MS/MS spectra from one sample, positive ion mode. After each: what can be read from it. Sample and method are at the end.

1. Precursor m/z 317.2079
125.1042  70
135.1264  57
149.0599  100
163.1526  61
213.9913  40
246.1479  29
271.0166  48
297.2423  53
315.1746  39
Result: Best ion formula, uncertain: C20H29O3+. A better scan would help confirm this. Observed at 6.2 min.

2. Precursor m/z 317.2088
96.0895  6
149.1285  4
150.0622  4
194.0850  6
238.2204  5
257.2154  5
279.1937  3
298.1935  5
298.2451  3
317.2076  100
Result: Best ion formula, uncertain: C20H29O3+. A better scan would help confirm this. Observed at 6.2 min.

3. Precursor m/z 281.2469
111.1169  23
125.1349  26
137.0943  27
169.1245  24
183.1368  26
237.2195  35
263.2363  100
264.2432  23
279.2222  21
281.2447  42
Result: The ion is C18H33O2+. Observed at 6.2 min.

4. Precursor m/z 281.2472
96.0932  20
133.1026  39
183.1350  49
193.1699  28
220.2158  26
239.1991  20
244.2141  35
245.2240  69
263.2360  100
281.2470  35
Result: The ion is C18H33O2+. Observed at 6.2 min.

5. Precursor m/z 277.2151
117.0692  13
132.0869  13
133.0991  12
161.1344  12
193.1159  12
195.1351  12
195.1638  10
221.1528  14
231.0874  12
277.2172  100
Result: Ion C18H29O2+, likely [M+H]+ of C18H28O2; structure open. Observed at 6.2 min.

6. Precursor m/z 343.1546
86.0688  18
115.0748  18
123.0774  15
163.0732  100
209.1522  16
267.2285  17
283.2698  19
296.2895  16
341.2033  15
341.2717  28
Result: The ion is C20H23O5+. A better scan would help confirm this. Some main peaks are unassigned, so the spectrum may be mixed. Observed at 6.2 min.

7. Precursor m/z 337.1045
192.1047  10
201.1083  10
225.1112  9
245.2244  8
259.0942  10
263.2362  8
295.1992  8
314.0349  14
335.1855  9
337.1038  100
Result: The ion is C18H18NaO5+. Another ion of the same compound would help confirm this. Observed at 6.2 min.

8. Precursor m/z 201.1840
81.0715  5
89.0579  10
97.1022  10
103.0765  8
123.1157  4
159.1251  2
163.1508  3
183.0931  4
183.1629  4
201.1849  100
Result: The ion is C12H25O2+. A better scan would help confirm this. Observed at 6.3 min.

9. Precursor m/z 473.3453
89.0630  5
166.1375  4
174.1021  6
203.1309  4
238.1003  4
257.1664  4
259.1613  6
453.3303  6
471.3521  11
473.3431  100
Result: Best ion formula, uncertain: C26H49O7+. A better scan would help confirm this. Observed at 6.3 min.

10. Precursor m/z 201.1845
83.0758  2
89.0588  11
97.0636  2 "C6H9O+"
97.1001  3 "C7H13+"
103.0772  8
111.0768  2
117.1063  1
183.1360  2
201.1829  100 "C12H25O2+ (precursor)"
Result: Ion C12H25O2+, likely [M+H]+ of C12H24O2; structure open. A better scan would help confirm this. Estimated probability 0.83. Observed at 6.3 min.

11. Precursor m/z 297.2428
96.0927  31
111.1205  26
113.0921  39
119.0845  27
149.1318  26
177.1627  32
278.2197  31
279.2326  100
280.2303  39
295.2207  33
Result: Losses from the precursor: H2O to 279.2326. Observed at 6.3 min.

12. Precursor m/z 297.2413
95.0895  8
121.1093  10
159.1212  12
177.1604  7
257.2478  14
277.2141  14
279.2308  100 "C18H31O2+ loss of H2O"
280.2298  19
295.1627  8
297.2425  35 "C18H33O3+ (precursor)"
Result: Ion C18H33O3+, likely [M+H]+ of C18H32O3; structure open. Estimated probability 0.74. Observed at 6.3 min.

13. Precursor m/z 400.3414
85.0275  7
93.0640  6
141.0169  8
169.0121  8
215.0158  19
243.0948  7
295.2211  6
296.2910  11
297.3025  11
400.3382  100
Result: Best ion formula, uncertain: C23H46NO4+. Observed at 6.3 min.

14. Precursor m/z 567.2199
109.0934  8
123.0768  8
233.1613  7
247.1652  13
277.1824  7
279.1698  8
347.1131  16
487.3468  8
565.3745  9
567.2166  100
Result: Best ion formula, uncertain: C29H36NaO10+. A better scan would help confirm this. Observed at 6.4 min.

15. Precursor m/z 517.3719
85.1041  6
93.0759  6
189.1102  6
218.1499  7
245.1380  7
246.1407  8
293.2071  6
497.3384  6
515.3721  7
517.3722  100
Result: Best ion formula, uncertain: C26H54NaO8+. Another ion of the same compound would help confirm this. Observed at 6.4 min.

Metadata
Species: Homo sapiens
Acquired on: maXis
Preparation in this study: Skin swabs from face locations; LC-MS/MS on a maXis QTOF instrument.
Material: facial skin swab
Treatment: Colgate facial cleanser
Time: day 1, 24 hours after first use
Study: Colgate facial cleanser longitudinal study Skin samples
